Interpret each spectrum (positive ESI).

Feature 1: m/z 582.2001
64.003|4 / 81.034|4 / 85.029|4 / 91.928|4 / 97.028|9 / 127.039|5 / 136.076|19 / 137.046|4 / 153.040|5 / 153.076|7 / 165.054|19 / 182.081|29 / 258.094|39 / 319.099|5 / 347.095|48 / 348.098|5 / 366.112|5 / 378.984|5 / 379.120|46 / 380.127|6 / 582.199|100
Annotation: Ion formula probably C21H37NNaO16+. Confidence 0.82. RT = 21 s.
Peak assignments: m/z 81.034 C5H5O+; m/z 85.029 C4H5O2+; m/z 97.028 C5H5O2+; m/z 127.039 C6H7O3+; m/z 136.076 C8H10NO+; m/z 153.040 C4H9O6+; m/z 153.076 C5H13O5+; m/z 165.054 C9H9O3+; m/z 182.081 C9H12NO3+; m/z 258.094 C9H17NNaO6+; m/z 319.099 C11H20NaO9+; m/z 347.095 C12H20NaO10+; m/z 379.120 C13H24NaO11+; m/z 582.199 C21H37NNaO16+ (precursor)
Possible structures for C21H37NO16 [M+Na]+ (probability): 0.09 COC1C(COC2OC(CO)C(O)C(O)C2OC2OC(CO)C(O)C(O)C2NC(C)=O)OC(O)C(O)C1O; 0.08 COC1OC(CO)C(O)C(OC2OC(CO)C(O)C(O)C2OC2OC(CO)C(O)C(O)C2NC(C)=O)C1O; 0.07 COC1C(O)C(CO)OC(OCC2OC(O)C(O)C(O)C2O)C1OC1OC(CO)C(O)C(O)C1NC(C)=O; 0.06 COC1C(O)C(OC2C(CO)OC(O)C(O)C2O)OC(CO)C1OC1OC(CO)C(O)C(O)C1NC(C)=O; 0.04 COC1OC(COC2OC(CO)C(O)C(O)C2OC2OC(CO)C(O)C(O)C2NC(C)=O)C(O)C(O)C1O; 0.66 not listed

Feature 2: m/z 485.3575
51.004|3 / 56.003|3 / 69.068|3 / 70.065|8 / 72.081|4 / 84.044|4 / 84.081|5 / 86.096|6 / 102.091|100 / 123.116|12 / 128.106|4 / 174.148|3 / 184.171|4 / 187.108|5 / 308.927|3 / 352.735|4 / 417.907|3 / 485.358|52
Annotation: Tentatively CC1(C)CC(OC(=O)CCC(=O)OC2CC(C)(C)N(CCO)C(C)(C)C2)CC(C)(C)N1CCO (C26H48N2O6, [M+H]+). Confidence 0.69. RT = 91 s.
Peak assignments: m/z 70.065 C4H8N+; m/z 84.044 C4H6NO+; m/z 84.081 C5H10N+; m/z 86.096 C5H12N+; m/z 102.091 C5H12NO+; m/z 123.116 C9H15+; m/z 128.106 C7H14NO+; m/z 187.108 C8H15N2O3+; m/z 485.358 C26H49N2O6+ (precursor)
Possible structures for C26H48N2O6 [M+H]+ (probability): 0.69 CC1(C)CC(OC(=O)CCC(=O)OC2CC(C)(C)N(CCO)C(C)(C)C2)CC(C)(C)N1CCO; 0.04 CCON1C(C)(C)CC(OC(=O)CCC(=O)OC2CC(C)(C)N(OCC)C(C)(C)C2)CC1(C)C; 0.27 not listed

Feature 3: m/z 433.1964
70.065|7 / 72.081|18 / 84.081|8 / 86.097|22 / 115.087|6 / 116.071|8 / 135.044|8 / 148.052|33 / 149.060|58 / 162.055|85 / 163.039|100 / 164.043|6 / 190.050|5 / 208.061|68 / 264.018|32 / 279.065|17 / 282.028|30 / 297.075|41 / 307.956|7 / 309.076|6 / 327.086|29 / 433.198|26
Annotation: Small ions: 116.071 C5H10NO2+, 115.087 C5H11N2O+, 86.097 C5H12N+, 84.081 C5H10N+, 72.081 C4H10N+, 70.065 C4H8N+. Often a marker: 86.097 (leucine or isoleucine immonium); isomers are possible. No formula scored well. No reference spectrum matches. RT = 93 s

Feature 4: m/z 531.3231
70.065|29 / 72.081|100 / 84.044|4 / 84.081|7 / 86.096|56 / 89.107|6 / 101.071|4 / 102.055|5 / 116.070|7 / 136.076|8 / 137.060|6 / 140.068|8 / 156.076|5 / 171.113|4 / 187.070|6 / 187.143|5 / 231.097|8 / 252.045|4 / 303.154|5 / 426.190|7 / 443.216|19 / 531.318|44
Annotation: Small ions: 156.076 C6H10N3O2+, 116.070 C5H10NO2+, 102.055 C4H8NO2+, 89.107 C4H13N2+, 86.096 C5H12N+, 84.081 C5H10N+, 72.081 C4H10N+, 70.065 C4H8N+. Often a marker: 86.096 (leucine or isoleucine immonium), 70.065 (proline immonium); isomers are possible. No formula scored well. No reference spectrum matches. RT = 116 s

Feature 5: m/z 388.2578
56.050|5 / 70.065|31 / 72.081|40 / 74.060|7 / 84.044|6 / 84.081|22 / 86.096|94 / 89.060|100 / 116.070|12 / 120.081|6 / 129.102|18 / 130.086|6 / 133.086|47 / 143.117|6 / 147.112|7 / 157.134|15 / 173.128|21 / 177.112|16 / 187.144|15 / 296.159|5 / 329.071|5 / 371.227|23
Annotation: Small ions: 157.134 C8H17N2O+, 147.112 C6H15N2O2+, 120.081 C8H10N+, 116.070 C5H10NO2+, 89.060 C4H9O2+, 86.096 C5H12N+, 84.081 C5H10N+, 84.044 C4H6NO+, 74.060 C3H8NO+, 72.081 C4H10N+, 70.065 C4H8N+. Often a marker: 89.060 (polyethylene glycol unit), 86.096 (leucine or isoleucine immonium), 84.081 (lysine or pipecolate immonium); isomers are possible. No formula scored well. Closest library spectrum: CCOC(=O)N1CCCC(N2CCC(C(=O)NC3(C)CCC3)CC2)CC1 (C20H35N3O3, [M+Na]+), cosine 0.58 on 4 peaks; too weak to name it. RT = 117 s

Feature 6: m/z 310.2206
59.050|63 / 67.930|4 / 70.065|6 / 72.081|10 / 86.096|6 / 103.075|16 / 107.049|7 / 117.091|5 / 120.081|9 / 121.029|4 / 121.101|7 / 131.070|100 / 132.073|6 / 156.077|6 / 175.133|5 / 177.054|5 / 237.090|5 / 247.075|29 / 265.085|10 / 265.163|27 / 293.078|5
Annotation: Neutral losses: C2H7N to 265.163. Small ions: 121.101 C9H13+, 120.081 C8H10N+, 86.096 C5H12N+, 72.081 C4H10N+, 70.065 C4H8N+, 59.050 C3H7O+. Tentative formulas, best first: C14H32NO6+ (71% of fragment height). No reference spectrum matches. RT = 148 s

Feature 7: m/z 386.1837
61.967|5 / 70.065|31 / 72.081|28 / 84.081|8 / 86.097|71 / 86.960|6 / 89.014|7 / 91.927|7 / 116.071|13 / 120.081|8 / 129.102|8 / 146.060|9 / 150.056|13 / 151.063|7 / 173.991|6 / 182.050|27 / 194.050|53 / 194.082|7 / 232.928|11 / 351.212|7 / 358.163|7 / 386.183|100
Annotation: Small ions: 129.102 C6H13N2O+, 120.081 C8H10N+, 116.071 C5H10NO2+, 86.097 C5H12N+, 84.081 C5H10N+, 72.081 C4H10N+, 70.065 C4H8N+. Often a marker: 86.097 (leucine or isoleucine immonium), 70.065 (proline immonium); isomers are possible. No formula scored well. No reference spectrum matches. RT = 152 s

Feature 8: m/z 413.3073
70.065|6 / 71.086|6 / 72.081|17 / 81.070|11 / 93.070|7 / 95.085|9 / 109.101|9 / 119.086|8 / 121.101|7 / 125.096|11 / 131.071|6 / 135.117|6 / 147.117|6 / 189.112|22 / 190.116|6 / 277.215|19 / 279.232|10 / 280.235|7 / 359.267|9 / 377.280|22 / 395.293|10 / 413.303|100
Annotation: Small ions: 147.117 C11H15+, 135.117 C10H15+, 131.071 C6H11O3+, 121.101 C9H13+, 119.086 C9H11+, 109.101 C8H13+, 95.085 C7H11+, 93.070 C7H9+, 81.070 C6H9+, 72.081 C4H10N+, 71.086 C5H11+, 70.065 C4H8N+. Often a marker: 70.065 (proline immonium); isomers are possible. No formula scored well. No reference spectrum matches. RT = 205 s

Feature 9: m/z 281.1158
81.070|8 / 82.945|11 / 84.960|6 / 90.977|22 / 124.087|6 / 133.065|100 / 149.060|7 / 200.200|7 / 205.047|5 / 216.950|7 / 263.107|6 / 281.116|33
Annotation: Ion formula probably C18H17O3+. Confidence 0.62. RT = 220 s.
Peak assignments: m/z 81.070 C6H9+; m/z 133.065 C9H9O+; m/z 149.060 C9H9O2+; m/z 263.107 C18H15O2+ (loss of H2O); m/z 281.116 C18H17O3+ (precursor)
Possible structures for C18H18O4 [M+H-H2O]+ (probability): 0.30 Enterolactone, O=C1OCC(Cc2cccc(O)c2)C1Cc1cccc(O)c1; 0.70 not listed

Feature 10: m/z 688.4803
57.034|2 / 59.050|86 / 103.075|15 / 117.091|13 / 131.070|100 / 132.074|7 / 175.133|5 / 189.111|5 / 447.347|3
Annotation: Tentatively CC(O)COC(C)COC(C)COC(C)COC(C)COC(C)COC(C)COC(C)COC(C)COC(C)COCCC(=O)O (C33H66O13, [M+NH4]+). A better scan would help confirm this. Confidence 0.54. RT = 291 s.
Peak assignments: m/z 59.050 C3H7O+; m/z 103.075 C5H11O2+; m/z 117.091 C6H13O2+; m/z 131.070 C6H11O3+; m/z 175.133 C9H19O3+; m/z 189.111 C9H17O4+
Possible structures for C33H66O13 [M+NH4]+ (probability): 0.54 CC(O)COC(C)COC(C)COC(C)COC(C)COC(C)COC(C)COC(C)COC(C)COC(C)COCCC(=O)O; 0.46 not listed

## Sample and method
Organism: Mus musculus
MS platform: Q Exactive
Method: C18 UHPLC, Q Exactive, positive mode
Material: feces
Strain: C57BL/6N
Dataset: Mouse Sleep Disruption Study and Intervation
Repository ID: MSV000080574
